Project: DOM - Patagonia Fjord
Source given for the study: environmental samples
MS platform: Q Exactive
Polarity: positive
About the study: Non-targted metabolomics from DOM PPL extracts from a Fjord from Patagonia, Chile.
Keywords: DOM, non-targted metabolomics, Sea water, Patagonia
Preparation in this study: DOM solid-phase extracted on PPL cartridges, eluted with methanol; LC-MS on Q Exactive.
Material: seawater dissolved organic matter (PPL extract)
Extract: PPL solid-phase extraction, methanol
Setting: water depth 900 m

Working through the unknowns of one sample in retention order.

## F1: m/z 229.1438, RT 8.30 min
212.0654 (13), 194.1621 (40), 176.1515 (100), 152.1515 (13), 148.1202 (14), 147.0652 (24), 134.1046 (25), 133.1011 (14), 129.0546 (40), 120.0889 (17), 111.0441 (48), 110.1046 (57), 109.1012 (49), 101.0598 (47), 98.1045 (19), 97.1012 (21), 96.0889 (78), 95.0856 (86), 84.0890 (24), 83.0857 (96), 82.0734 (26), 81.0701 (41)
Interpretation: Best ion formula, uncertain: C12H21O4+. Confidence 0.59.
Fragment ions: 81.0701 C6H9+; 83.0857 C6H11+; 95.0856 C7H11+; 97.1012 C7H13+; 101.0598 C5H9O2+; 109.1012 C8H13+; 111.0441 C6H7O2+; 129.0546 C6H9O3+; 133.1011 C10H13+ loss of C2H8O4; 147.0652 C6H11O4+ loss of C6H10

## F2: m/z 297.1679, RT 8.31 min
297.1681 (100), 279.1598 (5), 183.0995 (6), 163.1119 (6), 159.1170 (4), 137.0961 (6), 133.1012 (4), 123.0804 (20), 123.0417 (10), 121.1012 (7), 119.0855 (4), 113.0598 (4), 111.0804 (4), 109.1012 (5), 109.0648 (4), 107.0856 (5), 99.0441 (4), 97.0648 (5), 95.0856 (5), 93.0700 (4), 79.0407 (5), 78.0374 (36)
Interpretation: Best ion formula, uncertain: C14H26NaO5+. The call may need more than this one scan. Confidence 0.66.
Fragment ions: 93.0700 C7H9+; 95.0856 C7H11+; 97.0648 C6H9O+; 99.0441 C5H7O2+; 107.0856 C8H11+; 109.0648 C7H9O+; 109.1012 C8H13+; 111.0804 C7H11O+; 113.0598 C6H9O2+; 119.0855 C9H11+; 123.0417 C5H8NaO2+; 133.1012 C10H13+; 137.0961 C9H13O+; 159.1170 C12H15+; 163.1119 C11H15O+; 183.0995 C8H16NaO3+; 297.1681 precursor

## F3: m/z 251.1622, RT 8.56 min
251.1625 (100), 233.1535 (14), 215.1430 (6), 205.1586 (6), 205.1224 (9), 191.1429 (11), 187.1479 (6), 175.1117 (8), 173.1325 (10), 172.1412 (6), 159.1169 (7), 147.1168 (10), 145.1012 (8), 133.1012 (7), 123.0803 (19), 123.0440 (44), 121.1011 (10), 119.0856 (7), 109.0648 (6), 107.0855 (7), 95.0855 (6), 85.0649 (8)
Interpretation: By mass alone: 173.1325 C13H17+, 159.1169 C12H15+, 147.1168 C11H15+, 145.1012 C11H13+, 133.1012 C10H13+, 123.0440 C7H7O2+, 119.0856 C9H11+, 109.0648 C7H9O+, 107.0855 C8H11+, 95.0855 C7H11+, 85.0649 C5H9O+. No confident formula. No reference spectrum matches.

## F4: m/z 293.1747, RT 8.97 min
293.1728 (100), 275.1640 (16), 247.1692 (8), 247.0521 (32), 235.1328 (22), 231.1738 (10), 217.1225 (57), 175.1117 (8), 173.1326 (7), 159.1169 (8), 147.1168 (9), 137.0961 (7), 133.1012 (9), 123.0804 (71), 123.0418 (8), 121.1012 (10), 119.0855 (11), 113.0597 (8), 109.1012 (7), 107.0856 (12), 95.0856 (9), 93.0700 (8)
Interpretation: Neutral losses: H2O to 275.1640, CH2O2 to 247.1692, C6H10O4 to 147.1168. By mass alone: 173.1326 C13H17+, 159.1169 C12H15+, 147.1168 C11H15+, 137.0961 C9H13O+, 133.1012 C10H13+, 119.0855 C9H11+, 113.0597 C6H9O2+, 109.1012 C8H13+, 107.0856 C8H11+, 95.0856 C7H11+, 93.0700 C7H9+. No confident formula. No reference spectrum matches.

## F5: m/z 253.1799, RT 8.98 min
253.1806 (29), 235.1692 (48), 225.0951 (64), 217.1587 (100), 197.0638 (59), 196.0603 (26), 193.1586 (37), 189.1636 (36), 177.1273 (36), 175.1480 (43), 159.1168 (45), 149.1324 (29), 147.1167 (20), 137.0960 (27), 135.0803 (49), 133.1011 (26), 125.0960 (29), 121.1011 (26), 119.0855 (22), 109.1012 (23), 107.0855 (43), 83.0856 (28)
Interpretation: Ion C15H25O3+, likely [M+H]+ of C15H24O3; structure open. Confidence 0.85.
Fragment ions: 83.0856 C6H11+; 107.0855 C8H11+; 109.1012 C8H13+; 119.0855 C9H11+; 125.0960 C8H13O+; 133.1011 C10H13+; 135.0803 C9H11O+; 137.0960 C9H13O+; 147.1167 C11H15+; 149.1324 C11H17+; 159.1168 C12H15+ loss of C3H10O3; 175.1480 C13H19+ loss of C2H6O3; 177.1273 C12H17O+ loss of C3H8O2; 189.1636 C14H21+ loss of CH2O2 + H2O; 193.1586 C13H21O+ loss of C2H4O2; 217.1587 C15H21O+ loss of 2 H2O; 235.1692 C15H23O2+ loss of H2O; 253.1806 precursor

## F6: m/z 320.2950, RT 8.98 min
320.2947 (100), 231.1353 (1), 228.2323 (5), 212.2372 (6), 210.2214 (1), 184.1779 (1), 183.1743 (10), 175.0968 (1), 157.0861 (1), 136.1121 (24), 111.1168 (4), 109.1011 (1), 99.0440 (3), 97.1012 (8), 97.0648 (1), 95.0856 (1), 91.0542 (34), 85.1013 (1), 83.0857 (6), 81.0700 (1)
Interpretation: Ion C21H38NO+, likely [M]+ of C21H38NO; structure open. Likely class: Benzene and substituted derivatives. Confidence 0.70.
Fragment ions: 83.0857 C6H11+; 91.0542 C7H7+; 97.1012 C7H13+; 111.1168 C8H15+; 136.1121 C9H14N+; 183.1743 C12H23O+; 212.2372 C14H30N+; 228.2323 C14H30NO+ loss of C7H8; 320.2947 precursor

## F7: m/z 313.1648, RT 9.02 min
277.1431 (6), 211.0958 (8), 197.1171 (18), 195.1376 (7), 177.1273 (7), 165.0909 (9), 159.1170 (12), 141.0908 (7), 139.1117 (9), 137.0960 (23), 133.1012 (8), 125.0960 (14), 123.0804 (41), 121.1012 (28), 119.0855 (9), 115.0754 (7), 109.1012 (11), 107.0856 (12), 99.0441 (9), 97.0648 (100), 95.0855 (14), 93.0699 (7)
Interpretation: Ion C16H25O6+, likely [M+H]+ of C16H24O6; structure open. Confidence 0.84.
Fragment ions: 93.0699 C7H9+; 95.0855 C7H11+; 97.0648 C6H9O+; 99.0441 C5H7O2+; 107.0856 C8H11+; 109.1012 C8H13+; 115.0754 C6H11O2+; 119.0855 C9H11+; 125.0960 C8H13O+; 133.1012 C10H13+; 137.0960 C9H13O+; 139.1117 C9H15O+; 141.0908 C8H13O2+; 159.1170 C12H15+; 165.0909 C10H13O2+; 177.1273 C12H17O+; 195.1376 C12H19O2+; 197.1171 C11H17O3+; 211.0958 C11H15O4+; 277.1431 C16H21O4+ loss of 2 H2O

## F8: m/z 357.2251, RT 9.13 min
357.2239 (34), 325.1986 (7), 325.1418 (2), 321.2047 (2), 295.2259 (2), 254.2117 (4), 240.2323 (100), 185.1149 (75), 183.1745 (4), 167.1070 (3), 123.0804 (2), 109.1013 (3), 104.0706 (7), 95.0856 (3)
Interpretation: The ion is C17H34NaO6+. This ion alone may not settle the call.
